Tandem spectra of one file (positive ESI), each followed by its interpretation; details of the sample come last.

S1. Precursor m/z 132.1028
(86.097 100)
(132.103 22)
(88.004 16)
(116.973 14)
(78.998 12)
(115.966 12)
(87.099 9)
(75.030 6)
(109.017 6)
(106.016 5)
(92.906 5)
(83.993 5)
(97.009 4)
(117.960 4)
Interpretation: [M+H]+ of C6H13NO2; a weak lead is Leucine, CC(C)CC(N)C(=O)O or something close to it. Class: Carboxylic acids and derivatives. (p = 0.51). RT 429 s.
Possible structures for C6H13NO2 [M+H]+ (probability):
Leucine, CC(C)CC(N)C(=O)O (51%)
Isoleucine, CCC(C)C(N)C(=O)O (7%)
none of these (42%)
Peak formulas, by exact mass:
m/z 132.103 C6H14NO2+ precursor
m/z 86.097 C5H12N+

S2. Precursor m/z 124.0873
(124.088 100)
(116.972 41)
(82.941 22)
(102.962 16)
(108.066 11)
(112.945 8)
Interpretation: Ion formula probably C6H10N3+. RT 433 s.

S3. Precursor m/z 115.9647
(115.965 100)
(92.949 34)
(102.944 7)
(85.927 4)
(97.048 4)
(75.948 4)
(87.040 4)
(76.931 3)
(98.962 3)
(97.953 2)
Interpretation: Likely inorganic or metal-containing ion. (p = 0.80). RT 434 s.

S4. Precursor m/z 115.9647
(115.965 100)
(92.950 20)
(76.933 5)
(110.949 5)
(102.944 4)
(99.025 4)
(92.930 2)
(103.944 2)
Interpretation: Likely inorganic or metal-containing ion. A better scan would help confirm this. (p = 0.78). RT 435 s.

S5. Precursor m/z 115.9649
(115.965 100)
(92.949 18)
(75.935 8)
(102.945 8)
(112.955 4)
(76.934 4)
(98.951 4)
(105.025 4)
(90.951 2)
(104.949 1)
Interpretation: Likely inorganic or metal-containing ion. (p = 0.80). RT 436 s.

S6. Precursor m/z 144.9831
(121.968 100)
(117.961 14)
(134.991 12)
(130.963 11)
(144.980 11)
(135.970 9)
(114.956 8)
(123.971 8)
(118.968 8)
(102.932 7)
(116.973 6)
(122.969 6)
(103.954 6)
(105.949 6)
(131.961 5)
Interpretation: Likely inorganic or metal-containing ion. (p = 0.80). RT 438 s.

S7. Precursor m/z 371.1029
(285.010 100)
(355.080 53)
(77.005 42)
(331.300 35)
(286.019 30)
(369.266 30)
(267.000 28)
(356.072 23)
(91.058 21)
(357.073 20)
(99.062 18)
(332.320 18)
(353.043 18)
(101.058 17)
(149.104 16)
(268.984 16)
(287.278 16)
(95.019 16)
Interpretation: Likely siloxane background ion. A better scan would help confirm this. (p = 0.93). RT 439 s.

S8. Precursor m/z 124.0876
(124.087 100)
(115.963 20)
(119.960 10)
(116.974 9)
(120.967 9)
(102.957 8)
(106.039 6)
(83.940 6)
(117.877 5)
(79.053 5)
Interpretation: Ion formula probably C6H10N3+. RT 439 s.

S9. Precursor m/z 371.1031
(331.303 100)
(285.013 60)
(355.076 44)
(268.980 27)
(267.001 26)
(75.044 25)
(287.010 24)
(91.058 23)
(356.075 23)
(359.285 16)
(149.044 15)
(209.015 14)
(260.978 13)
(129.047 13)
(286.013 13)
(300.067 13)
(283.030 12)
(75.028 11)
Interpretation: Likely siloxane background ion. A better scan would help confirm this. (p = 0.93). RT 441 s.

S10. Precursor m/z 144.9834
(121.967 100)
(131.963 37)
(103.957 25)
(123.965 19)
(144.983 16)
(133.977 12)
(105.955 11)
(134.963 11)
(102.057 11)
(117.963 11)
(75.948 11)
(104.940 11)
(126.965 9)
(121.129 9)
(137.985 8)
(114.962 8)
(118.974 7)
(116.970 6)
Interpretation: Likely inorganic or metal-containing ion. (p = 0.80). RT 442 s.

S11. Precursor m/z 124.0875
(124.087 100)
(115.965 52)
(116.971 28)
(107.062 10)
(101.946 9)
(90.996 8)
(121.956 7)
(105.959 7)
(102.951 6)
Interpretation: Ion formula probably C6H10N3+. RT 443 s.

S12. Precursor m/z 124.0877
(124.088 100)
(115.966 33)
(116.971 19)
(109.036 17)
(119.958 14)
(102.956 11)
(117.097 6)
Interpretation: C6H10N3+; most likely C6H9N3 as [M+H]+. No structure assigned. RT 444 s.

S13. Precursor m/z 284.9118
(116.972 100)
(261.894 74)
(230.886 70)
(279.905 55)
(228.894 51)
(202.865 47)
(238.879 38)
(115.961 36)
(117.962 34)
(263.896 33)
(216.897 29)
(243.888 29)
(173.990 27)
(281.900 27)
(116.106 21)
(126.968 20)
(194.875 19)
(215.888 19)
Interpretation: Likely inorganic or metal-containing ion. (p = 0.65). RT 444 s.

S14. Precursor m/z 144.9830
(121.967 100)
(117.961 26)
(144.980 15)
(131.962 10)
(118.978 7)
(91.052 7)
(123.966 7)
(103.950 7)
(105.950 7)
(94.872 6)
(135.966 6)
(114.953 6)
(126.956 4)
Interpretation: Likely inorganic or metal-containing ion. (p = 0.80). RT 444 s.

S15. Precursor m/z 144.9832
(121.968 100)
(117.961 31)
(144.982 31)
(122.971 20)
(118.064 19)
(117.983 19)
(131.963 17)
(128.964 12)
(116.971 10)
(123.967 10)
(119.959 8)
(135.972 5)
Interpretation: Likely inorganic or metal-containing ion. (p = 0.80). RT 445 s.

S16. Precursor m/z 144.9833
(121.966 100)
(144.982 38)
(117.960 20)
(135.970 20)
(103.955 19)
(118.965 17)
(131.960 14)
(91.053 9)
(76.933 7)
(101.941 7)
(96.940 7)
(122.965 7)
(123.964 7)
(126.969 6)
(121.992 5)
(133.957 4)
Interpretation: Reads as chromium adduct ion (CrC2H7NO3+). (p = 0.86). RT 446 s.

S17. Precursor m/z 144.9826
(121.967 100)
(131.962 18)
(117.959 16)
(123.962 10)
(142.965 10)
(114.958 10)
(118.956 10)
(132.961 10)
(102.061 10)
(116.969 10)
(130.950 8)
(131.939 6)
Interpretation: Likely inorganic or metal-containing ion. (p = 0.80). RT 448 s.

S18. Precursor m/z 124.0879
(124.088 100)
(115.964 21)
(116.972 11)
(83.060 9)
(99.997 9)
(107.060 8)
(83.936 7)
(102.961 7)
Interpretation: Ion formula probably C6H10N3+. RT 448 s.

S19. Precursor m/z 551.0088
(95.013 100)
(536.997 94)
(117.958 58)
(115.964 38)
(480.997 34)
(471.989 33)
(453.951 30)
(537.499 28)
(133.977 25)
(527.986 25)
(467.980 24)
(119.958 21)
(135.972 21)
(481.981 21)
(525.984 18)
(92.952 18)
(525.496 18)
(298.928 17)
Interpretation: Likely inorganic or metal-containing ion. (p = 0.65). RT 449 s.

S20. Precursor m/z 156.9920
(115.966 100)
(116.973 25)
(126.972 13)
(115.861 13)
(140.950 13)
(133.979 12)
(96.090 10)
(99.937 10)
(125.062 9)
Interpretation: Likely inorganic or metal-containing ion. A better scan would help confirm this. (p = 0.65). RT 452 s.

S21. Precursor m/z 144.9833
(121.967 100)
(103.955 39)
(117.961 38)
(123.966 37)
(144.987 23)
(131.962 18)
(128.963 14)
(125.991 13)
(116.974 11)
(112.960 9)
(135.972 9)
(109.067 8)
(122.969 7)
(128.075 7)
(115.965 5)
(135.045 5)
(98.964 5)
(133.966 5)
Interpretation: Reads as iron adduct ion (FeC3H7NO2+). A better scan would help confirm this. (p = 0.93). RT 457 s.

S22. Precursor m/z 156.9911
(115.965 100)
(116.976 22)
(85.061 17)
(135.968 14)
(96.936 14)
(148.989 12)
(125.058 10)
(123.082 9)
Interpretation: Likely inorganic or metal-containing ion. (p = 0.65). RT 458 s.

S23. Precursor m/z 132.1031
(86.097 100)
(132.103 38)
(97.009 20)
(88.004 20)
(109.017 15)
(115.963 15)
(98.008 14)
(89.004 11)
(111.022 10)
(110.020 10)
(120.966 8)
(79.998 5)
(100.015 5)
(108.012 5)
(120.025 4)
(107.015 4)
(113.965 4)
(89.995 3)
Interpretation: Ion formula probably C6H14NO2+. A better scan would help confirm this. RT 459 s.

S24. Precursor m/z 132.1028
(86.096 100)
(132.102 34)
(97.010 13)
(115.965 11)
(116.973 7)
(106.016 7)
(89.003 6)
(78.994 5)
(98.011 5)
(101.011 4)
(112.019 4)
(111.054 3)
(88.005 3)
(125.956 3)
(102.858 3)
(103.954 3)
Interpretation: C6H14NO2+; most likely C6H13NO2 as [M+H]+. No structure assigned. Class: Carboxylic acids and derivatives. A better scan would help confirm this. (p = 0.92). RT 460 s.
Possible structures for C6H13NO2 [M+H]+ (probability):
Leucine, CC(C)CC(N)C(=O)O (12%)
Isoleucine, CCC(C)C(N)C(=O)O (6%)
Norleucine, CCCCC(N)C(=O)O (4%)
none of these (78%)
Peak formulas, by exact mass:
m/z 132.102 C6H14NO2+ precursor
m/z 86.096 C5H12N+

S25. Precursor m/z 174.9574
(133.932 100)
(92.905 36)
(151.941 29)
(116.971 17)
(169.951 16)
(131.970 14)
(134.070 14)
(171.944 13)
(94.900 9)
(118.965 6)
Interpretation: Likely inorganic or metal-containing ion. (p = 0.80). RT 462 s.

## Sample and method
Instrument: maXis
Study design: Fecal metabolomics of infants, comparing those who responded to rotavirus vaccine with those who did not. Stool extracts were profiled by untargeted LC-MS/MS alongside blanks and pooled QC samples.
Run type: blank
Title: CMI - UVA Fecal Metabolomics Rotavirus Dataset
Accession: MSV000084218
